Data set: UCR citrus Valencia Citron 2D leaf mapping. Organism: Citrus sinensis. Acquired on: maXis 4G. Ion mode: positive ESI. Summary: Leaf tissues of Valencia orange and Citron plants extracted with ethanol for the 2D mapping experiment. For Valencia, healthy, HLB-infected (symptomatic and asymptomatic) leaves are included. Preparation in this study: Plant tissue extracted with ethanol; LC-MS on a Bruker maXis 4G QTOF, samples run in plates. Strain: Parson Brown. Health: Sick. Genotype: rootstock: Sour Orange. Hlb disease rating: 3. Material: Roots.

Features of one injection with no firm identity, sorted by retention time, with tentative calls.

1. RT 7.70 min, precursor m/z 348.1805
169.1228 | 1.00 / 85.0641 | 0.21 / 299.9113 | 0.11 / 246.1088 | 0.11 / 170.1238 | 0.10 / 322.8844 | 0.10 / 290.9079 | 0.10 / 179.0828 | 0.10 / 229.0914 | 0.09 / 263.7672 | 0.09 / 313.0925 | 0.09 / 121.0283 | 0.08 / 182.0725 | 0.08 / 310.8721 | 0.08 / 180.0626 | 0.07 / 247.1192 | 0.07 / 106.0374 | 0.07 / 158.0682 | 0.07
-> Tentative composition C19H26NO5+.
Assigned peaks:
85.0641 = C5H9O+
121.0283 = C7H5O2+
169.1228 = C10H17O2+

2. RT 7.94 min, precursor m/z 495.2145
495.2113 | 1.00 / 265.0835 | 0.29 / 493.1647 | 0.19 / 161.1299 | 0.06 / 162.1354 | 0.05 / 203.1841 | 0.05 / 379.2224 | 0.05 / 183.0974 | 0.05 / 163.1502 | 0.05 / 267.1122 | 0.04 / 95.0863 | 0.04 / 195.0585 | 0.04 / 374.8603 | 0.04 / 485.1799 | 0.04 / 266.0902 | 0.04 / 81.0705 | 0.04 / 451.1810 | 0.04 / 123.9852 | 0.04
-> Fragments with one fitting formula: 95.0863 C7H11+, 81.0705 C6H9+. Formula: undetermined. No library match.

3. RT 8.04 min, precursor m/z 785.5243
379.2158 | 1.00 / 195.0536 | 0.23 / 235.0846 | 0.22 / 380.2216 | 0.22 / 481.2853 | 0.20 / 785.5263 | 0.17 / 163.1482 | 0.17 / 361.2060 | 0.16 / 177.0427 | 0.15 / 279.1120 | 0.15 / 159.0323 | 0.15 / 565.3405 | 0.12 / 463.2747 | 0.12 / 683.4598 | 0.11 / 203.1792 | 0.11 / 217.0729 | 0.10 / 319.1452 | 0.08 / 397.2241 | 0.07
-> Fragments with one fitting formula: 163.1482 C12H19+. Formula: undetermined. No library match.

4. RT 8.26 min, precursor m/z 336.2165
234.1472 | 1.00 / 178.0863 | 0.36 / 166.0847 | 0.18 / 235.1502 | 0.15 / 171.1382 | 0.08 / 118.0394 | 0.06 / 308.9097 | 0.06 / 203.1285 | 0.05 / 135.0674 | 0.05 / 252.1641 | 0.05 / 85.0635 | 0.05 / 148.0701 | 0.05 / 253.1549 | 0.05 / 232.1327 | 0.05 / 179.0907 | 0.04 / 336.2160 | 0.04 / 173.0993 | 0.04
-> Likely formula C19H29NO4 ([M+H]+, ion C19H30NO4+).
Assigned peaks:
85.0635 = C5H9O+
166.0847 = C9H12NO2+
171.1382 = C10H19O2+
178.0863 = C10H12NO2+
203.1285 = C10H19O4+
232.1327 = C14H18NO2+
234.1472 = C14H20NO2+
336.2160 = precursor

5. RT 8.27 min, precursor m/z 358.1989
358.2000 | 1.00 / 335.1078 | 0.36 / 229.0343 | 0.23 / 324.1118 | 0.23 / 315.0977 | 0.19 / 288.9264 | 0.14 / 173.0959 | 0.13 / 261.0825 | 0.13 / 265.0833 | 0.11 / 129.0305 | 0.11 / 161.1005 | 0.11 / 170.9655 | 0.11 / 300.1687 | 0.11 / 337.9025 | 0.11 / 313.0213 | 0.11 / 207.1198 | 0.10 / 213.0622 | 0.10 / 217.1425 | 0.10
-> The ion is C19H29NNaO4+. This ion alone may not settle the call.

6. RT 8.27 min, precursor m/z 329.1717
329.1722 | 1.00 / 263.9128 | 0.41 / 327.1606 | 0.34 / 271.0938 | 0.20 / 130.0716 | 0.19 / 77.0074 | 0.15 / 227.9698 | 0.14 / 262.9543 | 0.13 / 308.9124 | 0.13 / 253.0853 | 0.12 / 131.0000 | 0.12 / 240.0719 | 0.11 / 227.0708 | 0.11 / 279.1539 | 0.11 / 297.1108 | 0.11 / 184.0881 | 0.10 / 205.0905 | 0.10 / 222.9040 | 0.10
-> Tentative composition C18H26NaO4+. This scan alone may not settle the call. Much of the strong signal is not assigned to this ion.

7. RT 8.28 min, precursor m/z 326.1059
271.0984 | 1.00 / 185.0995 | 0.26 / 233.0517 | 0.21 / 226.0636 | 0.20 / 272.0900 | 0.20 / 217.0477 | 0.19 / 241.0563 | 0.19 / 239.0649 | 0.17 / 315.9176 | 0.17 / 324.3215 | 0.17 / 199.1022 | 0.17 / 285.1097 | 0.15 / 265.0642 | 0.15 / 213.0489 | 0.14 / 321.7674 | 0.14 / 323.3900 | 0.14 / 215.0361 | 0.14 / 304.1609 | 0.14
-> Tentative formulas, best first: C15H20NO5S+ 0.09. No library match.

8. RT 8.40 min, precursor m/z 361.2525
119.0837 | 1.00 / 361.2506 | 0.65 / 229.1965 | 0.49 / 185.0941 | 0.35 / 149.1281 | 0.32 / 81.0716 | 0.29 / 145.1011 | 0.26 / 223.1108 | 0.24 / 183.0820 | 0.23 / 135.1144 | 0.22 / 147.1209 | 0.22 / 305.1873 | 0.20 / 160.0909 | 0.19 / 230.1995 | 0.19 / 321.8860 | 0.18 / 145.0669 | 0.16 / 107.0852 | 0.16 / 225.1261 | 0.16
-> Fragments with one fitting formula: 145.1011 C11H13+. Formula: undetermined. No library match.

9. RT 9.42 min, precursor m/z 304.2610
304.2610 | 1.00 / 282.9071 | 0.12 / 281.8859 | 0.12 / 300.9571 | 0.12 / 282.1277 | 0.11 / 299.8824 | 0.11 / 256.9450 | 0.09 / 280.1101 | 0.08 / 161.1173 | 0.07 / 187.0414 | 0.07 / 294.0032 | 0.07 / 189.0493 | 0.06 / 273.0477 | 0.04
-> The ion is C18H35NNaO+. This ion alone may not settle the call.

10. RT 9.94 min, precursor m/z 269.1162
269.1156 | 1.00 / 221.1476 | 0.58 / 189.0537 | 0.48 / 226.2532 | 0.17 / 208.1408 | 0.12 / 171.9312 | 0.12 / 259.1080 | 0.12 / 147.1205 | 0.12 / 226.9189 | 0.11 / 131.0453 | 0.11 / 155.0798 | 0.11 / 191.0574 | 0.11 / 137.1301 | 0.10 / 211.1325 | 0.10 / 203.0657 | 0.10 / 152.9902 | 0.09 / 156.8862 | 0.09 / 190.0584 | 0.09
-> Tentative composition C17H17O3+. This scan alone may not settle the call. Much of the strong signal is not assigned to this ion.

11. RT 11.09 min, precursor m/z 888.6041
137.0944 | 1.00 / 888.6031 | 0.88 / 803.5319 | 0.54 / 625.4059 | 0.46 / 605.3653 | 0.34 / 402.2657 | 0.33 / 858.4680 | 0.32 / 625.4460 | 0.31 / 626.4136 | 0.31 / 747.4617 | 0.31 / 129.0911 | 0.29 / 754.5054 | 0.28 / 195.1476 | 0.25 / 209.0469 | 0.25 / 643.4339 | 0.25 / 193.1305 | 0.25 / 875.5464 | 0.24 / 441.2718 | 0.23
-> Tentative composition C47H86NO14+.
Assigned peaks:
129.0911 = C7H13O2+
402.2657 = C24H36NO4+
625.4460 = C32H65O11+
626.4136 = C30H60NO12+
754.5054 = C41H72NO11+
803.5319 = C46H75O11+ (loss of CH11NO3)
888.6031 = precursor

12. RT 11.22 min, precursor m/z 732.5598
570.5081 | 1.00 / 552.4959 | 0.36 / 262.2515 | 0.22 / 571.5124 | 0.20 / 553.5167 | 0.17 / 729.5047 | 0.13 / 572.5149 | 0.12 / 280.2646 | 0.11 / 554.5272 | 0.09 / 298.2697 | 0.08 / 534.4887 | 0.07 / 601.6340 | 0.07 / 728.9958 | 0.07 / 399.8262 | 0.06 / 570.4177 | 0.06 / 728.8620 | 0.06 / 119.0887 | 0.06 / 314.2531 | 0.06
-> Likely the lipid HexCer 34:1;O4 (C40H77NO10, [M+H]+).
Assigned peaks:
262.2515 = C18H32N+
280.2646 = C18H34NO+
534.4887 = C34H64NO3+
552.4959 = C34H66NO4+
553.5167 = C35H69O4+
554.5272 = C38H68NO+
570.4177 = C28H60NO10+
570.5081 = C34H68NO5+

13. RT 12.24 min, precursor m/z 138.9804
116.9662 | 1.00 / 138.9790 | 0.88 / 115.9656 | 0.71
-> Likely inorganic or metal-containing ion. This scan alone may not settle the call.

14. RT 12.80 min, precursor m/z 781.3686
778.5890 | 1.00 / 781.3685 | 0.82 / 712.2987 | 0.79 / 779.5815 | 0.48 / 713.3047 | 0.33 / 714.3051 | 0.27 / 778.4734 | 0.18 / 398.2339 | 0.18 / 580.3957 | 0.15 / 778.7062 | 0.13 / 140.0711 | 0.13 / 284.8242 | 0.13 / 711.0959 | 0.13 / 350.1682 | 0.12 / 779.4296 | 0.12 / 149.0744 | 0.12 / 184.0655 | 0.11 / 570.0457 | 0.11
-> The ion is C48H54NaO8+. This scan alone may not settle the call. Much of the strong signal is not assigned to this ion.

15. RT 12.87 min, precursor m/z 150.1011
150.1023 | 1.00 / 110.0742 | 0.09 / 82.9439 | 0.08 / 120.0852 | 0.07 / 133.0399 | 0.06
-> Tentative composition C8H12N3+. This scan alone may not settle the call.
